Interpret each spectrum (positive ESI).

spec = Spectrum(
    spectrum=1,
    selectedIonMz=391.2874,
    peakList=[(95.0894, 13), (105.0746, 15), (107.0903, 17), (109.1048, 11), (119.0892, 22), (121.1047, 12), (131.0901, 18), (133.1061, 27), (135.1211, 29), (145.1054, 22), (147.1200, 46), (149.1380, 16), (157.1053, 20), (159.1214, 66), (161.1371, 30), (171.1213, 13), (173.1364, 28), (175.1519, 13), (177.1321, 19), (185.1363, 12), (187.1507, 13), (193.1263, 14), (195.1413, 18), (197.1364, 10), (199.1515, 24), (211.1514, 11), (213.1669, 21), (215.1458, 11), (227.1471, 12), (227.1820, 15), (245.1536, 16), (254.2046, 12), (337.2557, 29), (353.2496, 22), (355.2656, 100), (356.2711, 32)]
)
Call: Composition C24H39O4+; not identified further. A better scan would help confirm this. Some main peaks are unassigned, so the spectrum may be mixed. Eluted at 5.1 min.

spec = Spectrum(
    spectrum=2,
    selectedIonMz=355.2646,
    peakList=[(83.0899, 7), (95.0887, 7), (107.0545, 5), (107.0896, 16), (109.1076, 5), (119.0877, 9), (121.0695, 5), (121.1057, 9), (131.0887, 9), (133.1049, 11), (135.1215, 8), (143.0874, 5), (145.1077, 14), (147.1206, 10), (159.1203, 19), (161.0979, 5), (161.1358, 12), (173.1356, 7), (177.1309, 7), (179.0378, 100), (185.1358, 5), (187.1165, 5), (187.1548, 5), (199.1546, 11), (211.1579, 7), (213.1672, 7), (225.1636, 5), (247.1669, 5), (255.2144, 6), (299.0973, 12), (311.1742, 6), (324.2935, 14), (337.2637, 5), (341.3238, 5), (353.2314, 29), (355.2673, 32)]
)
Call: Fragment formulas: 255.2144 C19H27+, 119.0877 C9H11+. C24H35O2+; most likely C24H38O4 as [M+H-2H2O]+. No structure assigned. Some main peaks are unassigned, so the spectrum may be mixed. Eluted at 5.2 min.

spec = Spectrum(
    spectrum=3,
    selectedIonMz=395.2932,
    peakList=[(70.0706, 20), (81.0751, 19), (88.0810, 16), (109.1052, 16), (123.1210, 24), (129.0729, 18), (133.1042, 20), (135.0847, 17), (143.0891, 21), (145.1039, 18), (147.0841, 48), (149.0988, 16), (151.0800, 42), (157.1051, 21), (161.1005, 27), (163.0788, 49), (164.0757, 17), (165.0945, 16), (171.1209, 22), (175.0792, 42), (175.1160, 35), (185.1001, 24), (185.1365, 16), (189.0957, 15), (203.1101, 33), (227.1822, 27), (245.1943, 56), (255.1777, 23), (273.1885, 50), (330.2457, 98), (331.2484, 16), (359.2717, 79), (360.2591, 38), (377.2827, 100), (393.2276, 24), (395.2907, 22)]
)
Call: Neutral losses: H2O to 377.2827, 2 H2O to 359.2717. Eluted at 5.0 min.

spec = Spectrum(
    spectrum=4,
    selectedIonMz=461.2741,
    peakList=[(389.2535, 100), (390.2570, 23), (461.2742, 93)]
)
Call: C21H42NaO9+; most likely C21H42O9 as [M+Na]+. No structure assigned. Estimated probability 0.78. Eluted at 4.8 min.
Chance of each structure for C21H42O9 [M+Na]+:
- CC(O)COC(C)COC(C)COC(C)COC(C)COC(C)COCCC(=O)O (24%)
- CC(O)COC(C)COC(C)COC(C)COC(C)COC(C)COC(C)C(=O)O (in silico) (11%)
- other (65%)

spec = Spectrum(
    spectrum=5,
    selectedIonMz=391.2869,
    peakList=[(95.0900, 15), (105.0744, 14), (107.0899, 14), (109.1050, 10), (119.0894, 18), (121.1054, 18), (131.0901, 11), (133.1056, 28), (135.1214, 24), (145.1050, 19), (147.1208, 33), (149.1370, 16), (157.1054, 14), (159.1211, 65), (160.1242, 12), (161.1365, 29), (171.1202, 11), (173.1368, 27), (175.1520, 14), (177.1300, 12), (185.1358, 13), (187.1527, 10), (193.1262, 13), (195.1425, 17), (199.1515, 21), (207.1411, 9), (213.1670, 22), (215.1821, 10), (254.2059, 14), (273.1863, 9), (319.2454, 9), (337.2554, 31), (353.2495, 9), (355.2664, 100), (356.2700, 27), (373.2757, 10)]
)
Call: Composition C24H39O4+; not identified further. A better scan would help confirm this. Some main peaks are unassigned, so the spectrum may be mixed. Eluted at 5.1 min.

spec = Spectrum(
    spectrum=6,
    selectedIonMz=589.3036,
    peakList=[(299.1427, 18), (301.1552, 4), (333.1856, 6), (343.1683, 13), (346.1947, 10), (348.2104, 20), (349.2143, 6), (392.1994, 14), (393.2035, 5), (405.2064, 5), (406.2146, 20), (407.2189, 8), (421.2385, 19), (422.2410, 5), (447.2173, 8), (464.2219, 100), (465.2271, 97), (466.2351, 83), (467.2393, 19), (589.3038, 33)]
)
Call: Peaks explained: 466.2351 C26H32N3O5+, 465.2271 C28H33O6+, 406.2146 C24H28N3O3+, 348.2104 C22H26N3O+. C33H41N4O6+; most likely C33H40N4O6 as [M+H]+. No structure assigned. Estimated probability 0.87. Eluted at 4.9 min.
Chance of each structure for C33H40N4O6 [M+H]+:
- CC=C1C(=CC2=NC(=Cc3[nH]c(CC4NC(=O)C(CC)=C4C)c(C)c3CCC(=O)O)C(CCC(=O)O)=C2C)NC(=O)C1C (in silico) (13%)
- other (87%)

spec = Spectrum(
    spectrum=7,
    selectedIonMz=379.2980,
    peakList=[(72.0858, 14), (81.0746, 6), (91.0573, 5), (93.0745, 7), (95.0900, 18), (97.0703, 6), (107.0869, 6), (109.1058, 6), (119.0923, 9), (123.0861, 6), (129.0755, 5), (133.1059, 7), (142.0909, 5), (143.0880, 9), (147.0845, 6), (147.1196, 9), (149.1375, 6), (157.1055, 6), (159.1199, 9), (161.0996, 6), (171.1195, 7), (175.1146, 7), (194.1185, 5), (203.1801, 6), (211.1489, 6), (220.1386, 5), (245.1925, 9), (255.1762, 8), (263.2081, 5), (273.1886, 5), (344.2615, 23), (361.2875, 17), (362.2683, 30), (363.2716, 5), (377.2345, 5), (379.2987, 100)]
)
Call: Assigned ions: 362.2683 C22H36NO3+, 361.2875 C22H37N2O2+, 344.2615 C22H34NO2+, 245.1925 C17H25O+, 203.1801 C15H23+, 107.0869 C8H11+. Ion formula probably C22H39N2O3+. Eluted at 5.0 min.

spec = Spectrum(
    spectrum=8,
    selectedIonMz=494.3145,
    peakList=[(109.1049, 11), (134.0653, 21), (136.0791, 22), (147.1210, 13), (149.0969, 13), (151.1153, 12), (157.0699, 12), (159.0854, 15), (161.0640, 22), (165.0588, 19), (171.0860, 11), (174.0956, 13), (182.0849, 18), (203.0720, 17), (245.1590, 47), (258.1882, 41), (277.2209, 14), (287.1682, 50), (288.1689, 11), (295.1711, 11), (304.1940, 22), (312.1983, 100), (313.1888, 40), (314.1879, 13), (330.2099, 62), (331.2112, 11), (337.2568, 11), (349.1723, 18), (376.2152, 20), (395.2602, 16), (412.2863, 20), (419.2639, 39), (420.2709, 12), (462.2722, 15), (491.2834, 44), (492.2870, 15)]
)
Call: Ion formula probably C27H44NO7+. The call may need more than this one scan. Eluted at 4.7 min.

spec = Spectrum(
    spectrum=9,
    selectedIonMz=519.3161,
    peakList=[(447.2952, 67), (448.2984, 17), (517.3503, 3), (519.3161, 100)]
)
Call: C24H48NaO10+; most likely C24H48O10 as [M+Na]+. No structure assigned. Estimated probability 0.85. Eluted at 5.1 min.
Chance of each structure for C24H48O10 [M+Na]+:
- CC(O)COC(C)COC(C)COC(C)COC(C)COC(C)COC(C)COCCC(=O)O (22%)
- CC(O)COC(C)COC(C)COC(C)COC(C)COC(C)COC(C)COC(C)C(=O)O (in silico) (4%)
- CCCCCCCOCCOCCOCCOCCOCCOCCOCCOCCC(=O)O (3%)
- CC(CO)OCC(C)OCC(C)OCC(C)OCC(C)OCC(C)OCC(C)OCCC(=O)O (in silico) (3%)
- other (68%)

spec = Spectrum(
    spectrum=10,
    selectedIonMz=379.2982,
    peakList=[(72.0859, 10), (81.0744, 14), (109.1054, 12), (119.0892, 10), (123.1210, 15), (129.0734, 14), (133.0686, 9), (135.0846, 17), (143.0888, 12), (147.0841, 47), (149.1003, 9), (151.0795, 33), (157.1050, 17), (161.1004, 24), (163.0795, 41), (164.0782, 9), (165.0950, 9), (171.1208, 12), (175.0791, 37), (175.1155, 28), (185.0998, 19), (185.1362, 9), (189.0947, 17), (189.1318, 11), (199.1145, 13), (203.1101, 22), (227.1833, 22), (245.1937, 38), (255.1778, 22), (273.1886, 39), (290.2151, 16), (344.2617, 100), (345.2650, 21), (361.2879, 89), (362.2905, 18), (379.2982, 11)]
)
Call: Fragment formulas: 361.2879 C22H37N2O2+, 344.2617 C22H34NO2+, 290.2151 C18H28NO2+, 245.1937 C17H25O+. Ion formula probably C22H39N2O3+. Some main peaks are unassigned, so the spectrum may be mixed. Eluted at 5.1 min.

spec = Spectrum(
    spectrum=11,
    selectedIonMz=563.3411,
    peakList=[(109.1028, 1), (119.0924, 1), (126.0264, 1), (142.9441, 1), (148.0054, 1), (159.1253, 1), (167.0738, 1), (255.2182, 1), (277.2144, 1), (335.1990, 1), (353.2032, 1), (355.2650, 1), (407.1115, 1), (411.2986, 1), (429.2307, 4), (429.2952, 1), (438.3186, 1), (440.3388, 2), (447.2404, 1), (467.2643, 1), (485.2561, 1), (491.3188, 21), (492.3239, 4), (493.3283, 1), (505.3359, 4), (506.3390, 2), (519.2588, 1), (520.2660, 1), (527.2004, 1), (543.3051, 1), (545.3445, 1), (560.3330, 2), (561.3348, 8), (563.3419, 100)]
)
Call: Ion formula probably C27H51N2O8S+. A better scan would help confirm this. Estimated probability 0.61. Eluted at 5.3 min.
Chance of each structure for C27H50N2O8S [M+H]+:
- C[N+](C)(C)CC(CC(=O)[O-])OC(=O)CCCCCCCC=CCCCCCCCC(=O)NCCS(=O)(=O)O (in silico) (10%)
- other (90%)

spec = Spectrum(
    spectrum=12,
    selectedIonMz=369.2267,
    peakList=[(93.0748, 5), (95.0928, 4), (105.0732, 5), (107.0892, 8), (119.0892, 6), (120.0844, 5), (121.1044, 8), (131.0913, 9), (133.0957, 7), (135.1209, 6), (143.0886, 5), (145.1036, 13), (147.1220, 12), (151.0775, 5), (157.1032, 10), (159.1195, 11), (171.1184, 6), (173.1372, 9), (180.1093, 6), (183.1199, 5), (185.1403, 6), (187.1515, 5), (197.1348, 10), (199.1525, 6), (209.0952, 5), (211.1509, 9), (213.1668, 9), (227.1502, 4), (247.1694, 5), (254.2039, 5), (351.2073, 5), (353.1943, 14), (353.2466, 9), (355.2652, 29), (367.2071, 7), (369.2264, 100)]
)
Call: Composition C18H34NaO6+; not identified further. This ion alone may not settle the call. Eluted at 4.8 min.

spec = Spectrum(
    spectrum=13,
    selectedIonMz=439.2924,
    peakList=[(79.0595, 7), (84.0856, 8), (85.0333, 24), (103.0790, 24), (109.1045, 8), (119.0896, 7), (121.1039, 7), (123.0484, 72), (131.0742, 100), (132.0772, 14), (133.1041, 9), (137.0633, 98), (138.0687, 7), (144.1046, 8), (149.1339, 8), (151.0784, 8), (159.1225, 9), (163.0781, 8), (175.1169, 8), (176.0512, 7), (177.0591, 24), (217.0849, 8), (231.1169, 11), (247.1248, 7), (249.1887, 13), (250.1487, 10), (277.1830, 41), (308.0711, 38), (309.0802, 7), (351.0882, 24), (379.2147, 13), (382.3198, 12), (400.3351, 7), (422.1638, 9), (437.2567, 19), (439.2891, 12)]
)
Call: Ion formula probably C21H43O9+. This ion alone may not settle the call. Some main peaks are unassigned, so the spectrum may be mixed. Eluted at 4.8 min.

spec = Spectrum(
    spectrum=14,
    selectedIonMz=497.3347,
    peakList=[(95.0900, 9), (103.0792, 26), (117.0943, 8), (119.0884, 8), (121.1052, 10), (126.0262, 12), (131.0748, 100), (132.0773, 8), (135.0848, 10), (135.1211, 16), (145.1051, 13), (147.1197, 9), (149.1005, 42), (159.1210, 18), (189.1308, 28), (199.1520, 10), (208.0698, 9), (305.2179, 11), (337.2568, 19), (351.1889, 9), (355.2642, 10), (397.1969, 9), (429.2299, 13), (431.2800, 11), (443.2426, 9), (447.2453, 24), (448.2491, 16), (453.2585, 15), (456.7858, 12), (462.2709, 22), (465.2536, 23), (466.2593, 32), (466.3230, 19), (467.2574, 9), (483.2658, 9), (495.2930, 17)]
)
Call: Ion formula probably C24H49O10+. This ion alone may not settle the call. Some main peaks are unassigned, so the spectrum may be mixed. Eluted at 5.2 min.

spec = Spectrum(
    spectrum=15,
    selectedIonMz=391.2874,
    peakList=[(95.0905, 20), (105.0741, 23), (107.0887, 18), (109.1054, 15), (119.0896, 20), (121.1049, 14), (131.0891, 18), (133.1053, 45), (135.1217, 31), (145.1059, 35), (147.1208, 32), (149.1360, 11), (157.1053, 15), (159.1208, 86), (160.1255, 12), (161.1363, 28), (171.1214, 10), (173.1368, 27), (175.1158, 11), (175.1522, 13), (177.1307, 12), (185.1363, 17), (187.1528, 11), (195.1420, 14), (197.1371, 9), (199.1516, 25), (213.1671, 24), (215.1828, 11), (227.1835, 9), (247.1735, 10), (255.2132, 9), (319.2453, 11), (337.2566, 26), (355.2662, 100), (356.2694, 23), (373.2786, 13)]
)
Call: Composition C24H39O4+; not identified further. A better scan would help confirm this. Some main peaks are unassigned, so the spectrum may be mixed. Eluted at 5.2 min.

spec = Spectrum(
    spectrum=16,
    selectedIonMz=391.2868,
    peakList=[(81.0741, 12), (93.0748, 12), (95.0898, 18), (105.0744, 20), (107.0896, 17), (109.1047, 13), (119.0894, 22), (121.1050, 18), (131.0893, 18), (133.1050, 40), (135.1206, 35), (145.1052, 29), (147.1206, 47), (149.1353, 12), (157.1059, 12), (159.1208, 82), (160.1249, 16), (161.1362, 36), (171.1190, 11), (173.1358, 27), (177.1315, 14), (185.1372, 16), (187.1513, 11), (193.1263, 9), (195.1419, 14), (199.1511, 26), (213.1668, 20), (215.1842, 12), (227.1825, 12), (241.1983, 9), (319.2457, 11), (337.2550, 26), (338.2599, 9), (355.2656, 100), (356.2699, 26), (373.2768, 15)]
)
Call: Composition C24H39O4+; not identified further. A better scan would help confirm this. Some main peaks are unassigned, so the spectrum may be mixed. Eluted at 5.2 min.

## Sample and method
Organism or sample type: Mus musculus
MS platform: impact
Study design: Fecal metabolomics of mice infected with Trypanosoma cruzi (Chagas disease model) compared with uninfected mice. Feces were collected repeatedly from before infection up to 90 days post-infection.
Treatment: uninfected control
Material: feces
Extract: 50% methanol
Latitude and longitude as deposited: 32.84 N, 117.26 W
Method: LC-MS C18 positive ESI, maXis Impact
Infection phase: post
Health: healthy
Time: day 21 post-infection
Keywords: Chagas, fecal, Trypanosoma cruzi
